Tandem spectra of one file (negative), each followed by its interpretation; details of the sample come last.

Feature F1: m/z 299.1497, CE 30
s, 15-50%: m/z 57.035 [C3H5O-] 87.008 [C3H3O3-] 87.015 97.066 [C6H9O-] 113.061 [C6H9O2- loss of C9H14O4] 117.064 128.120 139.103
vs, >50%: m/z 59.014 [C2H3O2-] 217.004 299.148 [C15H23O6- (precursor)]
Interpretation: Best ion formula, uncertain: C15H23O6-. A better scan would help confirm this. Confidence 0.87. The spectrum may be mixed. RT = 1015 s

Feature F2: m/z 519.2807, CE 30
s, 15-50%: m/z 95.050 [C6H7O-] 153.053 180.228
vs, >50%: m/z 59.014 [C2H3O2-] 113.061 [C6H9O2-]
Interpretation: Best ion formula, uncertain: C25H43O11-. A better scan would help confirm this. Confidence 0.88. The spectrum may be mixed. RT = 1015 s

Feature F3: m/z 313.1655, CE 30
s, 15-50%: m/z 69.962 87.009 [C3H3O3-] 227.736 255.198 313.167 [C16H25O6- (precursor)]
vs, >50%: m/z 59.014 [C2H3O2-] 91.022
Interpretation: Best ion formula, uncertain: C16H25O6-. A better scan would help confirm this. Confidence 0.79. The spectrum may be mixed. RT = 1015 s

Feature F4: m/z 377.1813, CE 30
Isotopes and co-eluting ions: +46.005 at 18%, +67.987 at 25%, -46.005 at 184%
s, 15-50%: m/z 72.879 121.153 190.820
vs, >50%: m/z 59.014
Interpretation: Best ion formula, uncertain: C17H29O9-. A better scan would help confirm this. Much of the strong signal is not assigned to this ion. RT = 1015 s

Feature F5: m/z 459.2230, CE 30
s, 15-50%: m/z 111.939 113.060 [C6H9O2-] 247.777
vs, >50%: m/z 59.014 [C2H3O2-]
Interpretation: Best ion formula, uncertain: C22H35O10-. This ion alone may not settle the call. Confidence 0.77. The spectrum may be mixed. RT = 1015 s

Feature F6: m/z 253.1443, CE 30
s, 15-50%: m/z 171.885 176.993
vs, >50%: m/z 209.155 [C13H21O2- loss of CO2]
Interpretation: Best ion formula, uncertain: C14H21O4-. Confidence 0.89. The spectrum may be mixed. RT = 1015 s

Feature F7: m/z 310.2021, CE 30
s, 15-50%: m/z 68.934 201.158
vs, >50%: m/z 98.025 [C4H4NO2-]
Interpretation: Best ion formula, uncertain: C17H28NO4-. Confidence 0.64. RT = 1015 s

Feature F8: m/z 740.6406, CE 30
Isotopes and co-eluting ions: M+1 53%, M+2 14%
m, 4-15%: m/z 126.859 134.882 151.841 152.996 204.211 268.732
s, 15-50%: m/z 681.619
vs, >50%: m/z 680.620 [C42H82NO5- loss of C2H4O2]
Interpretation: Likely formula C42H83NO5 ([M+CH3COO]-, ion C44H86NO7-). Confidence 0.75. RT = 1015 s

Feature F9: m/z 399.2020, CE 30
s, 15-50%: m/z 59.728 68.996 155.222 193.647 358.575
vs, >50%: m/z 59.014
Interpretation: Composition C20H31O8-; not identified further. A better scan would help confirm this. Much of the strong signal is not assigned to this ion. The spectrum may be mixed. RT = 1015 s

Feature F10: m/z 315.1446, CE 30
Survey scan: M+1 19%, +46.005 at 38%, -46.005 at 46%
m, 4-15%: m/z 113.059 115.966 210.763 212.150
s, 15-50%: m/z 71.014 [C3H3O2-] 87.009 [C3H3O3-]
vs, >50%: m/z 59.014 [C2H3O2-]
Interpretation: Best ion formula, uncertain: C15H23O7-. Confidence 0.65. RT = 1016 s

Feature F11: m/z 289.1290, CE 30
m, 4-15%: m/z 57.035 [C3H5O-] 60.017 86.974 87.009 [C3H3O3-] 113.061 [C6H9O2- loss of C7H12O5] 129.912 204.975 228.975 229.016 289.131 [C13H21O7- (precursor)]
vs, >50%: m/z 59.014 [C2H3O2-]
Interpretation: Composition C13H21O7-; not identified further. A better scan would help confirm this. Confidence 0.96. The spectrum may be mixed. RT = 1016 s

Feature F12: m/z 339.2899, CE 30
m, 4-15%: m/z 98.110 99.009 [C4H3O3-] 166.102
vs, >50%: m/z 339.289 [C21H39O3- (precursor)]
Interpretation: Best ion formula, uncertain: C21H39O3-. Confidence 0.89. The spectrum may be mixed. RT = 1016 s

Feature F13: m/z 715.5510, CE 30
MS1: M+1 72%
m, 4-15%: m/z 464.316 465.320
vs, >50%: m/z 269.248 [C17H33O2-] 270.252
Interpretation: Best ion formula, uncertain: C44H75O7-. A better scan would help confirm this. Confidence 0.79. RT = 1016 s

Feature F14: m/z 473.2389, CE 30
s, 15-50%: m/z 61.988 85.030 [C4H5O2-] 87.009 [C3H3O3-] 87.078 99.045 [C5H7O2-] 147.941
vs, >50%: m/z 59.014 [C2H3O2-]
Interpretation: Best ion formula, uncertain: C23H37O10-. Confidence 0.65. The spectrum may be mixed. RT = 1016 s

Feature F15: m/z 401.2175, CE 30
s, 15-50%: m/z 66.778 181.632 354.564
vs, >50%: m/z 59.014 [C2H3O2-]
Interpretation: Composition C20H33O8-; not identified further. A better scan would help confirm this. Confidence 0.98. The spectrum may be mixed. RT = 1017 s

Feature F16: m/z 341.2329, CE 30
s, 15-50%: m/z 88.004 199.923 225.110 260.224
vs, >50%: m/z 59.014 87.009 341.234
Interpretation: Best ion formula, uncertain: C19H33O5-. The spectrum may be mixed. RT = 1017 s

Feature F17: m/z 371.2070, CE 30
s, 15-50%: m/z 87.009 [C3H3O3-] 118.573 127.429
vs, >50%: m/z 59.014 [C2H3O2-]
Interpretation: Best ion formula, uncertain: C19H31O7-. Confidence 0.67. The spectrum may be mixed. RT = 1017 s

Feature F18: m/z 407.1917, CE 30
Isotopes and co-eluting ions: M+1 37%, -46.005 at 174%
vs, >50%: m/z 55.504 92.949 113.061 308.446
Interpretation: Composition C18H31O10-; not identified further. This ion alone may not settle the call. Much of the strong signal is not assigned to this ion. RT = 1017 s

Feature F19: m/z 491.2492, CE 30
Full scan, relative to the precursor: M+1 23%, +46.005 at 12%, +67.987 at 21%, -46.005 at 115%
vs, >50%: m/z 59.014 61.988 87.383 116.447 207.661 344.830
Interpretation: Best ion formula, uncertain: C23H39O11-. A better scan would help confirm this. Much of the strong signal is not assigned to this ion. RT = 1017 s

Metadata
Organism or sample type: Caenorhabditis elegans
Acquired on: Thermo Orbitrap ID-X Tribrid
Study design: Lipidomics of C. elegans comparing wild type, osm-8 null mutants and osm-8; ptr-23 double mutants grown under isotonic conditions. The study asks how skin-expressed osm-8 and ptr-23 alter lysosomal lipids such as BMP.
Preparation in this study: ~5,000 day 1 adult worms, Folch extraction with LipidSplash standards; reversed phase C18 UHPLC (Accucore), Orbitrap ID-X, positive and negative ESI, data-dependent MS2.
Sample: method: negative mode lipidomics, C18; medium: NGM plates with OP50, 51 mM NaCl; time: day 1 adult; material: whole worms (day 1 adults); genotype: wild type
Study: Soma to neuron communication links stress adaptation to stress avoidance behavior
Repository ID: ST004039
